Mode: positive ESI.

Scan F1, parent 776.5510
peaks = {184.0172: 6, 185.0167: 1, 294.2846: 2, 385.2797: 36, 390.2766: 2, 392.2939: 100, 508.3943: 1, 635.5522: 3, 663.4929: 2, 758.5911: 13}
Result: Best ion formula, uncertain: C45H79NO7P+. A better scan would help confirm this. It comes off at 2851 s.

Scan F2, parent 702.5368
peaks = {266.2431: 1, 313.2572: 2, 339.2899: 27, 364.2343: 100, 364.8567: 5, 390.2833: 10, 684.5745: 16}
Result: Best ion formula, uncertain: C39H77NO7P+. Likely class: Glycerophospholipids. A better scan would help confirm this. Estimated probability 0.72. It comes off at 2876 s.
Annotated peaks: 339.2899 = C24H37N+•

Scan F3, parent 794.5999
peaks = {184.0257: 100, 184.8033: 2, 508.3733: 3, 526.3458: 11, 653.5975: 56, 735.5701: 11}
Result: Best ion formula, uncertain: C46H85NO7P+. A better scan would help confirm this. It comes off at 2879 s.

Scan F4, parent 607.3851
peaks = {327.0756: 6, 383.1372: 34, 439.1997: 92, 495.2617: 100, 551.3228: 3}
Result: C38H56O4P+; most likely C38H55O4P as [M+H]+. No structure assigned. Likely class: Organic phosphoric acids and derivatives. Estimated probability 0.87. It comes off at 2884 s.
Chance of each structure for C38H55O4P [M+H]+: 16% CC(C)(C)c1ccc(OP(=O)(Oc2ccc(C(C)(C)C)cc2C(C)(C)C)Oc2ccc(C(C)(C)C)cc2C(C)(C)C)cc1 (in silico) | 4% (2-tert-butylphenyl) bis(2,4-ditert-butylphenyl) phosphate, CC(C)(C)c1ccc(OP(=O)(Oc2ccccc2C(C)(C)C)Oc2ccc(C(C)(C)C)cc2C(C)(C)C)c(C(C)(C)C)c1 | 80% something else
Annotated peaks: 327.0756 = C18H16O4P+ | 383.1372 = C22H24O4P+ | 439.1997 = C26H32O4P+ | 495.2617 = C30H40O4P+

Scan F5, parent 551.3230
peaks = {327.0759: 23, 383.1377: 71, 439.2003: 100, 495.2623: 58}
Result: Tentatively bis(2,4-ditert-butylphenyl) phenyl phosphate, CC(C)(C)c1ccc(OP(=O)(Oc2ccccc2)Oc2ccc(C(C)(C)C)cc2C(C)(C)C)c(C(C)(C)C)c1 or a related isomer (C34H47O4P, [M+H]+). Likely class: Organic phosphoric acids and derivatives. Estimated probability 0.52. It comes off at 2894 s.
Chance of each structure for C34H47O4P [M+H]+: 34% bis(2,4-ditert-butylphenyl) phenyl phosphate, CC(C)(C)c1ccc(OP(=O)(Oc2ccccc2)Oc2ccc(C(C)(C)C)cc2C(C)(C)C)c(C(C)(C)C)c1 | 66% something else
Annotated peaks: 327.0759 = C18H16O4P+ | 383.1377 = C22H24O4P+ | 439.2003 = C26H32O4P+ | 495.2623 = C30H40O4P+

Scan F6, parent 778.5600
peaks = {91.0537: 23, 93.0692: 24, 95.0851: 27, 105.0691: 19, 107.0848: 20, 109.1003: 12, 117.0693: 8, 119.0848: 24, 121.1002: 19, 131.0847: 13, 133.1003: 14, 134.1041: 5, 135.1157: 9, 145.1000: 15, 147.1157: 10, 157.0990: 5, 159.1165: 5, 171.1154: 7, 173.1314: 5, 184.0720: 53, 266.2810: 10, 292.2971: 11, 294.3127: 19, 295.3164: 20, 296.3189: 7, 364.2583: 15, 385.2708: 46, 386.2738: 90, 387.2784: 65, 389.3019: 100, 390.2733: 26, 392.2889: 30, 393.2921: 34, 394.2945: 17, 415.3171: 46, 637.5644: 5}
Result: Best ion formula, uncertain: C45H79NO7P+. The selected precursor is its M+2 isotope peak. Estimated probability 0.54. It comes off at 2897 s.

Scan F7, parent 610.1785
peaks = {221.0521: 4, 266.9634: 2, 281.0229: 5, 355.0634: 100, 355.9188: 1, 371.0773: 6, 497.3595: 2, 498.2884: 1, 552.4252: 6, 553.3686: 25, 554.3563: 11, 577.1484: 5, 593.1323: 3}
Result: Reads as siloxane background ion. A better scan would help confirm this. Estimated probability 0.93. It comes off at 2899 s.

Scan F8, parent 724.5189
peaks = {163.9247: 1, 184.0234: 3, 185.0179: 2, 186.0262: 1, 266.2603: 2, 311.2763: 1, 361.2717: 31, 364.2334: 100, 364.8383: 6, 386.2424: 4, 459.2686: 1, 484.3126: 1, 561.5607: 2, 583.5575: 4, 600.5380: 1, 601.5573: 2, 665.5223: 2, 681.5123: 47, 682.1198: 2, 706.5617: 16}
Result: Best ion formula, uncertain: C41H75NO7P+. A better scan would help confirm this. Estimated probability 0.75. It comes off at 2904 s.
Annotated peaks: 361.2717 = C23H37O3+ | 386.2424 = C20H37NO4P+

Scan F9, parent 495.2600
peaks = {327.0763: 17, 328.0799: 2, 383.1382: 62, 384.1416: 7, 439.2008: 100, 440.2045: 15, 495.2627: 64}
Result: Tentatively tris(4-tert-butylphenyl) phosphate, CC(C)(C)c1ccc(OP(=O)(Oc2ccc(C(C)(C)C)cc2)Oc2ccc(C(C)(C)C)cc2)cc1 or a related isomer (C30H39O4P, [M+H]+). Likely class: Organic phosphoric acids and derivatives. Estimated probability 0.51. It comes off at 2905 s.
Chance of each structure for C30H39O4P [M+H]+: 33% tris(4-tert-butylphenyl) phosphate, CC(C)(C)c1ccc(OP(=O)(Oc2ccc(C(C)(C)C)cc2)Oc2ccc(C(C)(C)C)cc2)cc1 | 9% Tris(tert-butylphenyl) phosphate, CC(C)(C)c1ccccc1OP(=O)(Oc1ccccc1C(C)(C)C)Oc1ccccc1C(C)(C)C | 6% tris[4-(2-methylpropyl)phenyl] phosphate, CC(C)Cc1ccc(OP(=O)(Oc2ccc(CC(C)C)cc2)Oc2ccc(CC(C)C)cc2)cc1 | 52% something else
Annotated peaks: 327.0763 = C18H16O4P+ | 383.1382 = C22H24O4P+ | 439.2008 = C26H32O4P+ | 495.2627 = C30H40O4P+ (precursor)

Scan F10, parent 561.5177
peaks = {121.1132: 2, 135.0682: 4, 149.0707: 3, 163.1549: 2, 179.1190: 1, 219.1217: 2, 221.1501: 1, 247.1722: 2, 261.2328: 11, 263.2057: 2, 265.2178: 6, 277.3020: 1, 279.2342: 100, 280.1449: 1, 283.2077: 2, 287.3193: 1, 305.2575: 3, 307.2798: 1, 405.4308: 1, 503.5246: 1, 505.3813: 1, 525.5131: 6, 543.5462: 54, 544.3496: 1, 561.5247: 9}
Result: Best ion formula, uncertain: C37H69O3+. A better scan would help confirm this. It comes off at 2907 s.

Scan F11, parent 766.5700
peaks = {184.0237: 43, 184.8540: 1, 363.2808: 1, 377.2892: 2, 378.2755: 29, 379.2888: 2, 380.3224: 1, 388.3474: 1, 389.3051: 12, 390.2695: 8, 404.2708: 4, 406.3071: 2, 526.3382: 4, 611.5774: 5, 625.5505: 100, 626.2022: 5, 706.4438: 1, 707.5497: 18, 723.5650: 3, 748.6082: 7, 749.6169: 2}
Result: Best ion formula, uncertain: C44H81NO7P+. Likely class: Glycerophospholipids. A better scan would help confirm this. Estimated probability 0.72. It comes off at 2919 s.
Annotated peaks: 389.3051 = C28H39N+• | 625.5505 = C42H73O3+

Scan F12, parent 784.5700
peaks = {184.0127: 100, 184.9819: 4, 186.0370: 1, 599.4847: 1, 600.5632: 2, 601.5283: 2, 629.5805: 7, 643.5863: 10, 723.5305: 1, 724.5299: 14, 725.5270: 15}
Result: Best ion formula, uncertain: C44H81NO8P+. The selected precursor is its M+2 isotope peak. It comes off at 2920 s.

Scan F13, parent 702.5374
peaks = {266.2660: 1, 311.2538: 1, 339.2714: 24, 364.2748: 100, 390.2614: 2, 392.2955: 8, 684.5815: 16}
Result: Best ion formula, uncertain: C39H77NO7P+. Likely class: Glycerophospholipids. A better scan would help confirm this. Estimated probability 0.72. It comes off at 2938 s.

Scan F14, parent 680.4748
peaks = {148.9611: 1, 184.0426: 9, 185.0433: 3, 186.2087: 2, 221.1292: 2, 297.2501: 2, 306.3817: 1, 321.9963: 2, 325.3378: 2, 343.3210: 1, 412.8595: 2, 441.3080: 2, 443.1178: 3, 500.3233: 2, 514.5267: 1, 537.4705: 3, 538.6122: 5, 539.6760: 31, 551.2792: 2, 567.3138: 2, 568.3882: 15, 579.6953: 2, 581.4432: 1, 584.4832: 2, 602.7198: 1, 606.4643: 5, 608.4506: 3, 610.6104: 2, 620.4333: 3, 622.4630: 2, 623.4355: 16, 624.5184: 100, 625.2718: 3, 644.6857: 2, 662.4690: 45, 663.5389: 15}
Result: Best ion formula, uncertain: C42H67NO4P+. Another ion of the same compound would help confirm this. Some main peaks are unassigned, so the spectrum may be mixed. It comes off at 2949 s.

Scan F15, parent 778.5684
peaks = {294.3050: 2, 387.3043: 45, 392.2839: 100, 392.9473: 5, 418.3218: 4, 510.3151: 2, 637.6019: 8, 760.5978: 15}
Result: Best ion formula, uncertain: C45H81NO7P+. A better scan would help confirm this. It comes off at 2959 s.

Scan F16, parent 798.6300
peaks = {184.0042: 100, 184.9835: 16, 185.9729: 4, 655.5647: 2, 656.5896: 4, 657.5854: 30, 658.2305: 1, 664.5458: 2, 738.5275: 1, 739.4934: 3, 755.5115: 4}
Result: Best ion formula, uncertain: C46H89NO7P+. It comes off at 2972 s.

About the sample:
Organism: Homo sapiens
Mass spectrometer: LTQ Orbitrap Velos
Study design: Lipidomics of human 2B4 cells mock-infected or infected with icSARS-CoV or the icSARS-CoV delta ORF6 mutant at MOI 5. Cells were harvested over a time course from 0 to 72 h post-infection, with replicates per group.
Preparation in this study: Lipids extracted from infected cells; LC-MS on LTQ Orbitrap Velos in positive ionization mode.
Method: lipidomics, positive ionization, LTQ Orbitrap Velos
Strain: 2B4
Material: cells
Time: 24 h post-infection
Treatment: icSARS-CoV infection
Dose: MOI 5
Title: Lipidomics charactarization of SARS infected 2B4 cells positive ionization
